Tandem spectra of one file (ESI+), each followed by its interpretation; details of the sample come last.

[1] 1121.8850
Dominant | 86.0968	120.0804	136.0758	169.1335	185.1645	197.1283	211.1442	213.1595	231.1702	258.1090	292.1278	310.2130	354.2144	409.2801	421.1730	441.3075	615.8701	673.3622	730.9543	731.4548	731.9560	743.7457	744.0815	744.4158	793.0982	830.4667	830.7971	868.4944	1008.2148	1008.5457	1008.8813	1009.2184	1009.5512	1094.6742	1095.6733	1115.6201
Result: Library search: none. No formula scored well. Small ions: 169.1335 C9H17N2O+, 136.0758 C8H10NO+, 120.0804 C8H10N+, 86.0968 C5H12N+. Commonly read as 136.0758 (tyrosine immonium), 120.0804 (phenylalanine immonium), 86.0968 (leucine or isoleucine immonium), though other structures fit. RT 5.2 min.

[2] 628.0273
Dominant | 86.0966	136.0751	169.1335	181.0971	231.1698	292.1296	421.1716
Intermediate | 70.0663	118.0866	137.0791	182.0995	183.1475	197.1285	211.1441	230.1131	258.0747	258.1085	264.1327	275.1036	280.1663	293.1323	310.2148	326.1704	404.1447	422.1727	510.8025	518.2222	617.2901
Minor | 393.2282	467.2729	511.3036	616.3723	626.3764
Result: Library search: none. No formula scored well. Small ions: 169.1335 C9H17N2O+, 118.0866 C5H12NO2+, 86.0966 C5H12N+. Commonly read as 86.0966 (leucine or isoleucine immonium), though other structures fit. RT 4.9 min.

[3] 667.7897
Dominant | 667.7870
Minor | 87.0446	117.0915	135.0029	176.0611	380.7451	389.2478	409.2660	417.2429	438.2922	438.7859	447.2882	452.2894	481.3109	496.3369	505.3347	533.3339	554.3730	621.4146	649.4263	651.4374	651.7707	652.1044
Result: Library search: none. No formula scored well. Small ions: 117.0915 C6H13O2+, 87.0446 C4H7O2+. RT 11.7 min.

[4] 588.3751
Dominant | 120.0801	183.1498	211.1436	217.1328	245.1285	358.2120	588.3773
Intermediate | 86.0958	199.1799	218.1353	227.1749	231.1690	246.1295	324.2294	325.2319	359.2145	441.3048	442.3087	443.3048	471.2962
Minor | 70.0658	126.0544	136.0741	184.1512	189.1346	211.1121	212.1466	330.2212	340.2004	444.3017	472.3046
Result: Main product ions: 358.2120 C20H28N3O3+, 245.1285 C14H17N2O2+, 217.1328 C13H17N2O+, 211.1436 C11H19N2O2+. Tentatively CCC(C)C(NC(=O)C1CCCN1C(=O)C(N)Cc1ccccc1)C(=O)NC(CC(C)C)C(=O)NC(C(=O)O)C(C)C or a related isomer (C31H49N5O6, [M+H]+). Class: Polypeptides. RT 4.6 min.
Ranked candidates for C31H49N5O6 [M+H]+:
  CCC(C)C(NC(=O)C(NC(=O)C1CCCN1C(=O)C(N)Cc1ccccc1)C(C)CC)C(=O)NC(C(=O)O)C(C)C 0.15
  CCC(C)C(NC(=O)C1CCCN1C(=O)C(N)Cc1ccccc1)C(=O)NC(CC(C)C)C(=O)NC(C(=O)O)C(C)C 0.04
  not listed 0.81

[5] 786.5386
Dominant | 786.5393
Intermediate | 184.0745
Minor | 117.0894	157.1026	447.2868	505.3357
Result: Tentative composition C46H77NO7P+. This scan alone may not settle the call. RT 10.1 min.

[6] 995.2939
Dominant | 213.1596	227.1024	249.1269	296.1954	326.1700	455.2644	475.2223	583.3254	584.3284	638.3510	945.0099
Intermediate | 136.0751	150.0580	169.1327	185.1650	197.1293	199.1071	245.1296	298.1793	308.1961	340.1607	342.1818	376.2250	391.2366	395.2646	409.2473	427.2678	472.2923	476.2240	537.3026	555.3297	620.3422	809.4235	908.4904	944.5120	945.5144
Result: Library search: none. No formula scored well. RT 5.3 min.

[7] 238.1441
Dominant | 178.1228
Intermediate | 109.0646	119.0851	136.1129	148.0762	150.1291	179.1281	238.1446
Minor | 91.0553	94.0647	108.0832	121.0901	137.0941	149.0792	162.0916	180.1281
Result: Ion C13H20NO3+, likely [M+H]+ of C13H19NO3; structure open. RT 5.4 min.

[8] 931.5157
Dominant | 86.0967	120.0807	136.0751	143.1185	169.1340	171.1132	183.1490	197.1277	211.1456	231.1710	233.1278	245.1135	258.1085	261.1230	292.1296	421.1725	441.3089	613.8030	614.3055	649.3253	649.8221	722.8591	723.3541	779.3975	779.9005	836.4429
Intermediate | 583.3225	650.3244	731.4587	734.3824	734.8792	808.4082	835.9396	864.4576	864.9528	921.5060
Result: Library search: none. No formula scored well. Small ions: 169.1340 C9H17N2O+, 143.1185 C7H15N2O+, 120.0807 C8H10N+, 86.0967 C5H12N+. Commonly read as 120.0807 (phenylalanine immonium), 86.0967 (leucine or isoleucine immonium), though other structures fit. RT 5.3 min.

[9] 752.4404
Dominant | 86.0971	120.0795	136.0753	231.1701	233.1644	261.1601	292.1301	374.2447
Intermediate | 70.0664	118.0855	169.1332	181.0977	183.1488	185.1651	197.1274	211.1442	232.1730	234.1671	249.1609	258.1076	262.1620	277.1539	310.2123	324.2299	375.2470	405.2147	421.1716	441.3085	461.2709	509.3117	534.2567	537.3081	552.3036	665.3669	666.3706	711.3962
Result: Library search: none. No formula scored well. Small ions: 118.0855 C5H12NO2+, 86.0971 C5H12N+. Commonly read as 86.0971 (leucine or isoleucine immonium), though other structures fit. RT 5.3 min.

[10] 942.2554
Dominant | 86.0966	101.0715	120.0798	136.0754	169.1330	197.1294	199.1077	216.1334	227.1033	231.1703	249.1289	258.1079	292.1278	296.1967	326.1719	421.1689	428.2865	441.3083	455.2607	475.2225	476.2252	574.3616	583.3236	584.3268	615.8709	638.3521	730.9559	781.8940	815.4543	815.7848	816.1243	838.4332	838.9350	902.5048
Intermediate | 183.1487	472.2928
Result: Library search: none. No formula scored well. Small ions: 120.0798 C8H10N+, 101.0715 C4H9N2O+, 86.0966 C5H12N+. Commonly read as 120.0798 (phenylalanine immonium), 86.0966 (leucine or isoleucine immonium), though other structures fit. RT 5.2 min.

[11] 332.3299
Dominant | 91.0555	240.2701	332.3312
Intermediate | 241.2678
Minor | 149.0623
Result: The ion is C23H42N+. This scan alone may not settle the call. RT 7.5 min.

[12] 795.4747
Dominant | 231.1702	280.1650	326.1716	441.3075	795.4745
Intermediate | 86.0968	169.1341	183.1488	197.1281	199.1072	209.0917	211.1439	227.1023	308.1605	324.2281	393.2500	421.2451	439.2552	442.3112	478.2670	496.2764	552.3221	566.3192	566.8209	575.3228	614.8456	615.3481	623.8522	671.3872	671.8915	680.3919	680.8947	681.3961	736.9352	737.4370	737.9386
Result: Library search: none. No formula scored well. Small ions: 169.1341 C9H17N2O+, 86.0968 C5H12N+. Commonly read as 86.0968 (leucine or isoleucine immonium), though other structures fit. RT 4.8 min.

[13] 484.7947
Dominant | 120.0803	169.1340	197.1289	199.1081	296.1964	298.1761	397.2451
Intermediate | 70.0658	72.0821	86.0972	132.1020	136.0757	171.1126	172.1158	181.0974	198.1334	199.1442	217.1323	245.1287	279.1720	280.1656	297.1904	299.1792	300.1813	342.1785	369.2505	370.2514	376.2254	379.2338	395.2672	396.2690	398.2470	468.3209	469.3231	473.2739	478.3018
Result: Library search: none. No formula scored well. Small ions: 169.1340 C9H17N2O+, 136.0757 C8H10NO+, 132.1020 C6H14NO2+, 120.0803 C8H10N+, 70.0658 C4H8N+. Commonly read as 136.0757 (tyrosine immonium), 120.0803 (phenylalanine immonium), 70.0658 (proline immonium), though other structures fit. RT 4.9 min.

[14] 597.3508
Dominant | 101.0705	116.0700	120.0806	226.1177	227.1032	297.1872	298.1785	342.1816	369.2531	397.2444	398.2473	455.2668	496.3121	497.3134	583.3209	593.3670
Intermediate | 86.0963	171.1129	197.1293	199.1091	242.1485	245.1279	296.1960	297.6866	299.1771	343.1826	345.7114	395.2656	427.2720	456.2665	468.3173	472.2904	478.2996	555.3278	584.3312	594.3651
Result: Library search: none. No formula scored well. Small ions: 120.0806 C8H10N+, 116.0700 C5H10NO2+, 101.0705 C4H9N2O+, 86.0963 C5H12N+. Commonly read as 120.0806 (phenylalanine immonium), 86.0963 (leucine or isoleucine immonium), though other structures fit. RT 4.7 min.

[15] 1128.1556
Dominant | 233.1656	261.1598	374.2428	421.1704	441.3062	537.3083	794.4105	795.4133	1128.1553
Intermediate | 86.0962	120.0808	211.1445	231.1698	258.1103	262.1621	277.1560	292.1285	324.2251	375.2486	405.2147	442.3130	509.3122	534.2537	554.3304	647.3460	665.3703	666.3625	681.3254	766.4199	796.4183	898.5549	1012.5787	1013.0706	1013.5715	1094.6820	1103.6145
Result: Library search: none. No formula scored well. Small ions: 120.0808 C8H10N+, 86.0962 C5H12N+. RT 5.3 min.

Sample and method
Source given for the study: food fermentation metagenome
Acquired on: maXis
Preparation in this study: Standard ethanol extraction; C18 reversed-phase UHPLC on a Bruker maXis Impact, positive polarity LC-MS/MS.
Material: washed cheese
Method: C18 RP-UHPLC, positive, maXis Impact
Extract: ethanol
Food category: Cheese_cow_semi_hard_or_soft
Title: GFOP - Food - Plate7 cheese
Keywords: Global FoodOmics Food cheese untargeted
